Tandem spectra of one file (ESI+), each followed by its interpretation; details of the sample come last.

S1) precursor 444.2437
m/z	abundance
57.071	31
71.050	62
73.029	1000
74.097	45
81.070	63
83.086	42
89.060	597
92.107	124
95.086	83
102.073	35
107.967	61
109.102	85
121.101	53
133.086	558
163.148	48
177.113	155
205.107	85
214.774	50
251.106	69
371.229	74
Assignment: By mass alone: 121.101 C9H13+, 109.102 C8H13+, 95.086 C7H11+, 89.060 C4H9O2+, 81.070 C6H9+, 73.029 C3H5O2+, 71.050 C4H7O+. Possible markers: 89.060 (polyethylene glycol unit). RT 18.4 min.

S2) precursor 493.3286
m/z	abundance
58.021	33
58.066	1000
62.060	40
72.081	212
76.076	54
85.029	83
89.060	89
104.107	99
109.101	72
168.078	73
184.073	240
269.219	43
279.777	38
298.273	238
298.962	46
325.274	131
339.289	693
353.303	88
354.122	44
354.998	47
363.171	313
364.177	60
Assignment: By mass alone: 109.101 C8H13+, 104.107 C5H14NO+, 89.060 C4H9O2+, 85.029 C4H5O2+, 76.076 C3H10NO+, 72.081 C4H10N+, 58.066 C3H8N+. RT 18.0 min.

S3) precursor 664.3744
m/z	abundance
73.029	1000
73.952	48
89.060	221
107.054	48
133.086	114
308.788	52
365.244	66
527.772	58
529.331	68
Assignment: By mass alone: 133.086 C6H13O3+, 89.060 C4H9O2+, 73.029 C3H5O2+. Possible markers: 89.060 (polyethylene glycol unit). RT 18.5 min.

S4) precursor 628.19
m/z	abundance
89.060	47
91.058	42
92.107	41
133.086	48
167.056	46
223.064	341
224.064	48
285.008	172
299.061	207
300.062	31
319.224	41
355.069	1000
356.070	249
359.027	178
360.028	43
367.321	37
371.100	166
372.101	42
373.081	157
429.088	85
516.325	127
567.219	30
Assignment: Likely siloxane background ion. (p = 0.95). RT 17.7 min.

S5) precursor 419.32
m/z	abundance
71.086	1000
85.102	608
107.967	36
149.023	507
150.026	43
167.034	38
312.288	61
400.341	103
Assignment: By mass alone: 85.102 C6H13+, 71.086 C5H11+. RT 18.4 min.

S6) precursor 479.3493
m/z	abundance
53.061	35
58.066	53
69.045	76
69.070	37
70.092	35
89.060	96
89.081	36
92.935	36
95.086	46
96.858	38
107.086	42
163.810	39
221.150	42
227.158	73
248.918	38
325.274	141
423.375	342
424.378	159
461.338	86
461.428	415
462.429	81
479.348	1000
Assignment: By mass alone: 107.086 C8H11+, 95.086 C7H11+, 89.060 C4H9O2+, 69.070 C5H9+, 69.045 C3H5N2+. Possible markers: 89.060 (polyethylene glycol unit). RT 18.5 min.

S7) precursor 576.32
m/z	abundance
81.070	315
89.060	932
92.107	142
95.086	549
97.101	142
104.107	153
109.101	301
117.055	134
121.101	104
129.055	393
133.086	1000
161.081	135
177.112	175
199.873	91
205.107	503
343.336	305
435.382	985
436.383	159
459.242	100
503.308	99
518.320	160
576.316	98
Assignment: By mass alone: 121.101 C9H13+, 117.055 C5H9O3+, 109.101 C8H13+, 104.107 C5H14NO+, 97.101 C7H13+, 95.086 C7H11+, 89.060 C4H9O2+, 81.070 C6H9+. Possible markers: 104.107 (choline), 89.060 (polyethylene glycol unit). RT 18.0 min.

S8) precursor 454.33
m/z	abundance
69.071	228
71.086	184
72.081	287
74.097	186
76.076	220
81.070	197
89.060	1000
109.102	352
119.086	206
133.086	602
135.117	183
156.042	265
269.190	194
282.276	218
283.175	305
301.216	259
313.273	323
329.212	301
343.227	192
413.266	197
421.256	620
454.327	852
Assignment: By mass alone: 135.117 C10H15+, 133.086 C6H13O3+, 119.086 C9H11+, 109.102 C8H13+, 89.060 C4H9O2+, 81.070 C6H9+, 76.076 C3H10NO+, 74.097 C4H12N+, 72.081 C4H10N+, 71.086 C5H11+, 69.071 C5H9+. Possible markers: 133.086 (polyethylene glycol unit), 89.060 (polyethylene glycol unit). RT 18.0 min.

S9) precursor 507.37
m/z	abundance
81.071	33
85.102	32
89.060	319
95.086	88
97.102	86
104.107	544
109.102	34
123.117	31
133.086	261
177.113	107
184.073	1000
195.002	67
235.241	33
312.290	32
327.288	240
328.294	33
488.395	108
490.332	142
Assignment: By mass alone: 104.107 C5H14NO+, 97.102 C7H13+, 95.086 C7H11+, 89.060 C4H9O2+. Possible markers: 104.107 (choline), 89.060 (polyethylene glycol unit). RT 18.5 min.

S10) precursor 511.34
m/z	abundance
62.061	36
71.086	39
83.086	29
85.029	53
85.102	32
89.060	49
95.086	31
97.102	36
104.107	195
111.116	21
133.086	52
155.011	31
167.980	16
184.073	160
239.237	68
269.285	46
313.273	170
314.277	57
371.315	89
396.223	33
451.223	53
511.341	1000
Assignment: By mass alone: 104.107 C5H14NO+, 97.102 C7H13+, 95.086 C7H11+, 89.060 C4H9O2+, 85.102 C6H13+, 85.029 C4H5O2+, 83.086 C6H11+, 71.086 C5H11+, 62.061 C2H8NO+. Possible markers: 104.107 (choline), 89.060 (polyethylene glycol unit). RT 17.9 min.

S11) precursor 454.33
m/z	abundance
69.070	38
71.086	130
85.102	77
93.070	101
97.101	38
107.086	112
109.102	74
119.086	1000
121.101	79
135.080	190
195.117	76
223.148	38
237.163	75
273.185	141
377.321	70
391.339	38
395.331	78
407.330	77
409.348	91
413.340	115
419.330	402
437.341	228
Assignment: By mass alone: 121.101 C9H13+, 119.086 C9H11+, 109.102 C8H13+, 107.086 C8H11+, 93.070 C7H9+, 85.102 C6H13+, 71.086 C5H11+. RT 18.4 min.

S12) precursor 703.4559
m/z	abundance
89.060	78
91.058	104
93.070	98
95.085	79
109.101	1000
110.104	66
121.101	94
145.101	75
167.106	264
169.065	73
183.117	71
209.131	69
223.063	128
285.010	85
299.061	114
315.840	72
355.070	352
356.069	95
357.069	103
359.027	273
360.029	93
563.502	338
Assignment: By mass alone: 145.101 C11H13+, 121.101 C9H13+, 109.101 C8H13+, 95.085 C7H11+, 93.070 C7H9+, 89.060 C4H9O2+. RT 17.8 min.

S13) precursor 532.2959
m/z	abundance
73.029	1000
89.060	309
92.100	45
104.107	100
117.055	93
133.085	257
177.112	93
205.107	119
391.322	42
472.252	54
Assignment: By mass alone: 117.055 C5H9O3+, 104.107 C5H14NO+, 89.060 C4H9O2+, 73.029 C3H5O2+. Possible markers: 89.060 (polyethylene glycol unit). RT 18.1 min.

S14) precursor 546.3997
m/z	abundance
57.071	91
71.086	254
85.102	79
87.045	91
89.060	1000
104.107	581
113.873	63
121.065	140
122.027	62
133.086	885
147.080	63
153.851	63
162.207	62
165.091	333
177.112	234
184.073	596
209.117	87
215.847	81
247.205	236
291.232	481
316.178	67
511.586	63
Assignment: By mass alone: 121.065 C8H9O+, 104.107 C5H14NO+, 89.060 C4H9O2+, 87.045 C4H7O2+, 85.102 C6H13+, 71.086 C5H11+, 57.071 C4H9+. Possible markers: 104.107 (choline), 89.060 (polyethylene glycol unit). RT 18.3 min.

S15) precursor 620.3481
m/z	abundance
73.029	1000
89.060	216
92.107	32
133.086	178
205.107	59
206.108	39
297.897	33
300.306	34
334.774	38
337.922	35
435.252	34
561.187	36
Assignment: By mass alone: 89.060 C4H9O2+, 73.029 C3H5O2+. Possible markers: 89.060 (polyethylene glycol unit). RT 18.0 min.

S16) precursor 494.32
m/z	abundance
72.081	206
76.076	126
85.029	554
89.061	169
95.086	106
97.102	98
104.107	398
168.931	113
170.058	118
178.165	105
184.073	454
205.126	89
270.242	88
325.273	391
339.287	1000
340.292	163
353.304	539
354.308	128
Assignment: By mass alone: 104.107 C5H14NO+, 97.102 C7H13+, 95.086 C7H11+, 89.061 C4H9O2+, 85.029 C4H5O2+, 76.076 C3H10NO+, 72.081 C4H10N+. Possible markers: 104.107 (choline), 89.061 (polyethylene glycol unit). RT 18.1 min.

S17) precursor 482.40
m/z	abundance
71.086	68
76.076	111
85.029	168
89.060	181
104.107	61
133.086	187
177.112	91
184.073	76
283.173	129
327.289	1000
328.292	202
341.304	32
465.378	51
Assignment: By mass alone: 133.086 C6H13O3+, 104.107 C5H14NO+, 89.060 C4H9O2+, 85.029 C4H5O2+, 76.076 C3H10NO+, 71.086 C5H11+. Possible markers: 133.086 (polyethylene glycol unit), 89.060 (polyethylene glycol unit). RT 18.6 min.

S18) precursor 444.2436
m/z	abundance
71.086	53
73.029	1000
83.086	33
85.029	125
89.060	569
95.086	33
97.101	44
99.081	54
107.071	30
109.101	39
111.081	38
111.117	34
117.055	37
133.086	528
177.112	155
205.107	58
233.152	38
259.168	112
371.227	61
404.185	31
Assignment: By mass alone: 99.081 C6H11O+, 89.060 C4H9O2+, 85.029 C4H5O2+, 73.029 C3H5O2+, 71.086 C5H11+. Possible markers: 89.060 (polyethylene glycol unit). RT 17.8 min.

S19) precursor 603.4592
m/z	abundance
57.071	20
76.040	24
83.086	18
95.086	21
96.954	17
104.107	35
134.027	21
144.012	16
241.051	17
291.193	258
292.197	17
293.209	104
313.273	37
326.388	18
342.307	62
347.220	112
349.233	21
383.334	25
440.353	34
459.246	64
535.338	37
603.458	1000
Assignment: By mass alone: 104.107 C5H14NO+, 95.086 C7H11+, 83.086 C6H11+, 76.040 C2H6NO2+, 57.071 C4H9+. RT 17.7 min.

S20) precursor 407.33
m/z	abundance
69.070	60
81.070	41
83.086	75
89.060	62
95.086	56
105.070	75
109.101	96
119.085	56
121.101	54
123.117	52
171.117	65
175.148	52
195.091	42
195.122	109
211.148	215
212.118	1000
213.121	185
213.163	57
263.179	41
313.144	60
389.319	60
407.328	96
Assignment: By mass alone: 171.117 C13H15+, 123.117 C9H15+, 121.101 C9H13+, 119.085 C9H11+, 109.101 C8H13+, 105.070 C8H9+, 95.086 C7H11+, 89.060 C4H9O2+, 83.086 C6H11+, 69.070 C5H9+. RT 17.8 min.

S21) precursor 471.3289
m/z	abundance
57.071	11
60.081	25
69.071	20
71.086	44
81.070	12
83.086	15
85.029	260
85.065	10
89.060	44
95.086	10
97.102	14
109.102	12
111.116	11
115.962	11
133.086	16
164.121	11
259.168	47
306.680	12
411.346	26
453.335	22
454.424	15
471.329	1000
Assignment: By mass alone: 97.102 C7H13+, 89.060 C4H9O2+, 85.029 C4H5O2+, 83.086 C6H11+, 71.086 C5H11+, 69.071 C5H9+, 60.081 C3H10N+. Possible markers: 89.060 (polyethylene glycol unit), 85.029 (the acylcarnitine marker). RT 18.5 min.

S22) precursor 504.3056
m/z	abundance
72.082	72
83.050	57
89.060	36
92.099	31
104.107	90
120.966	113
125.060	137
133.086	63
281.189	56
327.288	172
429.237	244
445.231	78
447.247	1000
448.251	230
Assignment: By mass alone: 125.060 C7H9O2+, 104.107 C5H14NO+, 83.050 C5H7O+, 72.082 C4H10N+. RT 17.8 min.

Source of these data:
Organism: Theonella swinhoei
Instrument: Q Exactive
Preparation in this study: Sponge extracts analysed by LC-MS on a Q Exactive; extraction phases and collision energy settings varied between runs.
Dataset: Theonella swinhoei (white chemotype)
